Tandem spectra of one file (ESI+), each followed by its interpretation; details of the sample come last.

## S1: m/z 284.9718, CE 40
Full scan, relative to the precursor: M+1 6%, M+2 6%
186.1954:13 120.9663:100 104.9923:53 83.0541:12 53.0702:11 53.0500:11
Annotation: Likely salt cluster ion: C4H9O8PNa3+. This scan alone may not settle the call. Estimated probability 0.94. Retention 824 s.

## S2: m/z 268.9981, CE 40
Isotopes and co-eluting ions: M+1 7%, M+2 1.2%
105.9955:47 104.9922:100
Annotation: Likely salt cluster ion: C6H9O6Na4+. This scan alone may not settle the call. Estimated probability 0.95. Retention 827 s.

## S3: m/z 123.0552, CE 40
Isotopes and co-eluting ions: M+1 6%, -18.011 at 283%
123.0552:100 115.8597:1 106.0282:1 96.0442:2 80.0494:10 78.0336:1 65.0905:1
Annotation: [M+H]+ of C6H6N2O; best candidate, uncertain: Nicotinamide, NC(=O)c1cccnc1. Likely class: Pyridines and derivatives. Estimated probability 0.61. Retention 827 s.
Structure candidates for C6H6N2O [M+H]+, most likely first: Nicotinamide, NC(=O)c1cccnc1: 61% | not listed: 39%
Peaks: 123.0552: precursor | 106.0282: C6H4NO+ (NH3 lost) | 96.0442: C5H6NO+ (HCN lost) | 80.0494: C5H6N+ (HNCO lost) | 78.0336: C5H4N+ (CH3NO lost)

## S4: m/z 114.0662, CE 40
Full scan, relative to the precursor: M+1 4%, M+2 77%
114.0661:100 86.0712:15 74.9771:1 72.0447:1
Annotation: Likely formula C4H7N3O ([M+H]+, ion C4H8N3O+). Estimated probability 0.87. Retention 832 s.
Structure candidates for C4H7N3O [M+H]+, most likely first: Creatinine, CN1CC(=O)NC1=N: 27% | not listed: 73%
Peaks: 114.0661: precursor | 86.0712: C3H8N3+ (CO lost) | 72.0447: C3H6NO+ (CH2N2 lost)

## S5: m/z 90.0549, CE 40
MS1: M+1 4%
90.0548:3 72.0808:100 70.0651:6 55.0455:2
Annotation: Best ion formula, uncertain: C3H8NO2+. Some main peaks are unassigned, so the spectrum may be mixed. Retention 833 s.

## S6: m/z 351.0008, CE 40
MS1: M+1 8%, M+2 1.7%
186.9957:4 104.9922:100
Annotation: Likely salt cluster ion: C8H12O8Na5+. Estimated probability 0.93. Retention 836 s.

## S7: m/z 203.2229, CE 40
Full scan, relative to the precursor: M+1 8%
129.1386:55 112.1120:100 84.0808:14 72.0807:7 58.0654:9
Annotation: Composition C10H27N4+; not identified further. Some main peaks are unassigned, so the spectrum may be mixed. Retention 838 s.

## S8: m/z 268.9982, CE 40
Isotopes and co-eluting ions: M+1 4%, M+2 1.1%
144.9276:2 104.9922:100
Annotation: Likely salt cluster ion: C6H9O6Na4+. This scan alone may not settle the call. Estimated probability 0.95. Retention 843 s.

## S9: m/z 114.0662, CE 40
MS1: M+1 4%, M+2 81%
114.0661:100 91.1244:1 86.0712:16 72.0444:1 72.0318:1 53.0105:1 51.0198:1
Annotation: Likely formula C4H7N3O ([M+H]+, ion C4H8N3O+). Estimated probability 0.87. Retention 845 s.
Structure candidates for C4H7N3O [M+H]+, most likely first: Creatinine, Cn1cc(O)nc1N: 17% | not listed: 83%
Peaks: 114.0661: precursor | 86.0712: C3H8N3+ (CO lost) | 72.0444: C3H6NO+ (CH2N2 lost)

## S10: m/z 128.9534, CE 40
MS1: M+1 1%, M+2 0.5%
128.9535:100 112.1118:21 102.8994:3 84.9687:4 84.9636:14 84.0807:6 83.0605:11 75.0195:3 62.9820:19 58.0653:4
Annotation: Reads as inorganic or metal-containing ion. This scan alone may not settle the call. Estimated probability 0.78. Retention 846 s.

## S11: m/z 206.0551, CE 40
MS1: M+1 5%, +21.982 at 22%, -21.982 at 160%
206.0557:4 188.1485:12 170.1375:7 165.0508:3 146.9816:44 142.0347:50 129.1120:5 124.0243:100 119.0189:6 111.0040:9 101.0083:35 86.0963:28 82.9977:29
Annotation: Best ion formula, uncertain: C5H14NNaO4P+. Some main peaks are unassigned, so the spectrum may be mixed. Retention 848 s.

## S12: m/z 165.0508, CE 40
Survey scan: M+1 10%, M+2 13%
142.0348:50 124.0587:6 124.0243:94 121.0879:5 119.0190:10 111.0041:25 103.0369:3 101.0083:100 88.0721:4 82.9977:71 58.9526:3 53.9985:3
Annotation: Likely magnesium adduct ion: MgC6H9N2O2+. Estimated probability 0.87. Retention 849 s.

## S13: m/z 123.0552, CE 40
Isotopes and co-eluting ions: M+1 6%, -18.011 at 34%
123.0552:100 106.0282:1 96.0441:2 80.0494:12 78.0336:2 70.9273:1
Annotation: [M+H]+ of C6H6N2O; best candidate, uncertain: Nicotinamide, NC(=O)c1cccnc1. Likely class: Pyridines and derivatives. Estimated probability 0.61. Retention 853 s.
Structure candidates for C6H6N2O [M+H]+, most likely first: Nicotinamide, NC(=O)c1cccnc1: 61% | not listed: 39%
Peaks: 123.0552: precursor | 106.0282: C6H4NO+ (NH3 lost) | 96.0441: C5H6NO+ (HCN lost) | 80.0494: C5H6N+ (HNCO lost) | 78.0336: C5H4N+ (CH3NO lost)

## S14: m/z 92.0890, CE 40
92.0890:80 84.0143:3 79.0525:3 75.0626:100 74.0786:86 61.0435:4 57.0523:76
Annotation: Losses from the precursor: NH3 to 75.0626, H2O to 74.0786, H2O + NH3 to 57.0523. Retention 855 s.

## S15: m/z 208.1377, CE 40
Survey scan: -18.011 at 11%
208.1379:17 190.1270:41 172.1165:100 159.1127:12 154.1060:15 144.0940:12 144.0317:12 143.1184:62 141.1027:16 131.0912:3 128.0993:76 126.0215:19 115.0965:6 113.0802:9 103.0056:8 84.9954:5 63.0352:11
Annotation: Losses from the precursor: H2O to 190.1270, 2 H2O to 172.1165, 3 H2O to 154.1060. Retention 856 s.

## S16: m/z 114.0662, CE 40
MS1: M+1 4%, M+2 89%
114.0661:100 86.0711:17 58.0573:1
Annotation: Likely formula C4H7N3O ([M+H]+, ion C4H8N3O+). This scan alone may not settle the call. Estimated probability 0.73. Retention 858 s.
Structure candidates for C4H7N3O [M+H]+, most likely first: Creatinine, CN1CC(=O)NC1=N: 10% | not listed: 90%
Peaks: 114.0661: precursor | 86.0711: C3H8N3+ (CO lost)

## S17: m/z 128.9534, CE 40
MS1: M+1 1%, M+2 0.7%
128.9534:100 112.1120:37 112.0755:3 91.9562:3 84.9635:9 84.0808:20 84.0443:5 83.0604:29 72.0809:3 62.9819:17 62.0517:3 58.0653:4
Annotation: Reads as inorganic or metal-containing ion. This scan alone may not settle the call. Estimated probability 0.78. Retention 859 s.

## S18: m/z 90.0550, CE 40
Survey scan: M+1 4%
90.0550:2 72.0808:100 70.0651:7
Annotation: Composition C3H8NO2+; not identified further. Some main peaks are unassigned, so the spectrum may be mixed. Retention 861 s.

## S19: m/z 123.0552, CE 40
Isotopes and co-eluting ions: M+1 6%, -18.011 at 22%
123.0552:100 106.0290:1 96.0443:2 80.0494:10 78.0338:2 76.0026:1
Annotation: [M+H]+ of C6H6N2O; best candidate, uncertain: Nicotinamide, NC(=O)c1cccnc1. Likely class: Pyridines and derivatives. Estimated probability 0.61. Retention 864 s.
Structure candidates for C6H6N2O [M+H]+, most likely first: Nicotinamide, NC(=O)c1cccnc1: 61% | not listed: 39%
Peaks: 123.0552: precursor | 106.0290: C6H4NO+ (NH3 lost) | 96.0443: C5H6NO+ (HCN lost) | 80.0494: C5H6N+ (HNCO lost) | 78.0338: C5H4N+ (CH3NO lost)

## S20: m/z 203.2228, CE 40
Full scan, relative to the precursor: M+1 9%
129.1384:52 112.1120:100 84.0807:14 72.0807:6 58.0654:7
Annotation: Composition C10H27N4+; not identified further. Some main peaks are unassigned, so the spectrum may be mixed. Retention 864 s.

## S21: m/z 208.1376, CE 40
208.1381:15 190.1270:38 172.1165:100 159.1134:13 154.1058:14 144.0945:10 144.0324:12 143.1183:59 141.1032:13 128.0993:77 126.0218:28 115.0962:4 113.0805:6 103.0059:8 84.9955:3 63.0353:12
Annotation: Losses from the precursor: H2O to 190.1270, 2 H2O to 172.1165, 3 H2O to 154.1058. Retention 869 s.

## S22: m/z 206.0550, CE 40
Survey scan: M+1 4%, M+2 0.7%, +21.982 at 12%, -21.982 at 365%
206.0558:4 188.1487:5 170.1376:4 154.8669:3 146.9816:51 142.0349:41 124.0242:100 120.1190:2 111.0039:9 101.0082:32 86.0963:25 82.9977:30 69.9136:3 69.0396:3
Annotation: Best ion formula, uncertain: C5H14NNaO4P+. Some main peaks are unassigned, so the spectrum may be mixed. Retention 874 s.

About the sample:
Sample origin: Mus musculus
Instrument: Thermo Q Exactive Orbitrap
Preparation in this study: Organoids washed in PBS, flash-frozen; extracted with 80% methanol and freeze-thaw, speedvac dried, resuspended in 80% acetonitrile; HILIC (XBridge BEH Amide) Q Exactive Orbitrap, polarity switching, m/z 60-900, data-dependent MS2.
Study design: Mouse embryonic stem cell derived eye organoids were analysed by LC-MS/MS without isotopic labeling to document the natural abundance of isotopic carbons in metabolites. Three biologically independent samples were collected with no treatment.
Sample metadata: treatment: none (no isotopic labeling); material: embryonic stem cell derived eye organoids; extract: 80% methanol; strain: Rx-GFP knock-in EB5 embryonic stem cell line; genotype: wild type
Title: Natural abundance of isotopic metabolite detection in mouse eye orgnaoids.
Accession: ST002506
